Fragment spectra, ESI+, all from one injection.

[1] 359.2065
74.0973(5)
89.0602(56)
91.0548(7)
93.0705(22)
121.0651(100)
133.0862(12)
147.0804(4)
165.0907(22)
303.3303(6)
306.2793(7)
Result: [M+H]+ of C18H30O7; best candidate, uncertain: OCCOCCOCCOCCOCCOCCOc1ccccc1. Class: Phenol ethers. (p = 0.68). Observed at 351 s.
Annotated peaks: 89.0602 C4H9O2+; 91.0548 C7H7+; 93.0705 C7H9+; 121.0651 C8H9O+; 133.0862 C6H13O3+; 147.0804 C10H11O+; 165.0907 C10H13O2+ loss of C8H18O5
Candidates for C18H30O7 [M+H]+, with the chance of each: OCCOCCOCCOCCOCCOCCOc1ccccc1: 0.68; other: 0.32

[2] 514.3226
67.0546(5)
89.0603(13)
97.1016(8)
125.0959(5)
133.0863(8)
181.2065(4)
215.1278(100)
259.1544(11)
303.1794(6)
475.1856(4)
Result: Likely formula C23H44O11 ([M+NH4]+, ion C23H48NO11+). (p = 0.85). Observed at 357 s.
Annotated peaks: 67.0546 C5H7+; 89.0603 C4H9O2+; 97.1016 C7H13+; 125.0959 C8H13O+; 133.0863 C6H13O3+; 215.1278 C11H19O4+; 259.1544 C13H23O5+
Candidates for C23H44O11 [M+NH4]+, with the chance of each: O=C(O)CCCCCCCC(=O)OCCOCCOCCOCCOCCOCCOCCO (in silico): 0.15; O=C(CCCCCCCC(=O)OCCOCCOCCOCCO)OCCOCCOCCO (in silico): 0.07; other: 0.78

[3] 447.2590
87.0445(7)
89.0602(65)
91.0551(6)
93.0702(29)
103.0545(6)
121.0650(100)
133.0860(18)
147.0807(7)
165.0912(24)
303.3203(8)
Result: [M+H]+ of C22H38O9; best candidate, uncertain: OCCOCCOCCOCCOCCOCCOCCOCCOc1ccccc1. Class: Phenol ethers. (p = 0.63). Observed at 368 s.
Annotated peaks: 87.0445 C4H7O2+; 89.0602 C4H9O2+; 91.0551 C7H7+; 93.0702 C7H9+; 103.0545 C8H7+; 121.0650 C8H9O+; 133.0860 C6H13O3+; 147.0807 C10H11O+; 165.0912 C10H13O2+
Candidates for C22H38O9 [M+H]+, with the chance of each: OCCOCCOCCOCCOCCOCCOCCOCCOc1ccccc1: 0.63; other: 0.37

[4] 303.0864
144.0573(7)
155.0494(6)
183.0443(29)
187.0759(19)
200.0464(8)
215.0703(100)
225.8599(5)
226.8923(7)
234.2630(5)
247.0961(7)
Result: [M+H]+ of C16H14O6, probably COc1cc(C=O)cc(-c2cc(C=O)cc(OC)c2O)c1O. Class: Phenols. (p = 0.70). Observed at 353 s.
Annotated peaks: 155.0494 C11H7O+ loss of C5H8O5; 183.0443 C12H7O2+ loss of C4H8O4; 187.0759 C12H11O2+ loss of C4H4O4; 215.0703 C13H11O3+ loss of C3H4O3
Candidates for C16H14O6 [M+H]+, with the chance of each: COc1cc(C=O)cc(-c2cc(C=O)cc(OC)c2O)c1O: 0.70; other: 0.30

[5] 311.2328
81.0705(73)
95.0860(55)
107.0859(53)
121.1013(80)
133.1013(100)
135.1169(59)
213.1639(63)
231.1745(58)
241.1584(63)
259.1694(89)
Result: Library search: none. Formula candidates: C17H31N2O3+, score 0.54. Top candidate: [M+H]+ of C17H30N2O3. Assuming C17H31N2O3+: fragment formulas: 231.1745 C16H23O+, 213.1639 C16H21+, 135.1169 C10H15+, 133.1013 C10H13+, 121.1013 C9H13+, 107.0859 C8H11+, 95.0860 C7H11+, 81.0705 C6H9+. Observed at 346 s.

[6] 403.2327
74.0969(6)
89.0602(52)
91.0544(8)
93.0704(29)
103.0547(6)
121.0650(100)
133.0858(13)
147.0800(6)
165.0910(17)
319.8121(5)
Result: [M+H]+ of C20H34O8, probably OCCOCCOCCOCCOCCOCCOCCOc1ccccc1. Class: Phenol ethers. (p = 0.71). Observed at 361 s.
Annotated peaks: 89.0602 C4H9O2+ (*CCOCCO); 91.0544 C7H7+; 93.0704 C7H9+; 103.0547 C8H7+; 121.0650 C8H9O+ (*CCOc1ccccc1); 133.0858 C6H13O3+ (*CCOCCOCCO); 147.0800 C10H11O+; 165.0910 C10H13O2+ (*CCOCCOc1ccccc1)
Candidates for C20H34O8 [M+H]+, with the chance of each: OCCOCCOCCOCCOCCOCCOCCOc1ccccc1: 0.71; other: 0.29

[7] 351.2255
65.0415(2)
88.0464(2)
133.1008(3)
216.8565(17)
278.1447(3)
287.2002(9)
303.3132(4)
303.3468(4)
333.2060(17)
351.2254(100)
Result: The ion is C17H32N2NaO4+. This ion alone may not settle the call. Observed at 369 s.

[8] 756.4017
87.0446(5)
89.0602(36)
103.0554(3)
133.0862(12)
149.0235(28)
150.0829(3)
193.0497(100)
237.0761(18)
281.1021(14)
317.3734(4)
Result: Best ion formula, uncertain: C34H62NO17+. (p = 0.70). Observed at 348 s.
Annotated peaks: 87.0446 C4H7O2+; 89.0602 C4H9O2+; 133.0862 C6H13O3+; 149.0235 C8H5O3+; 193.0497 C10H9O4+; 237.0761 C12H13O5+; 281.1021 C14H17O6+

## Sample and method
Instrument: Q Exactive HF
Study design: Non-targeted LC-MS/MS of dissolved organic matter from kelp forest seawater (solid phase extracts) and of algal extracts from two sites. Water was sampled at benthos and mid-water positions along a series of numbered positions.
Sample: run type: blank
Study: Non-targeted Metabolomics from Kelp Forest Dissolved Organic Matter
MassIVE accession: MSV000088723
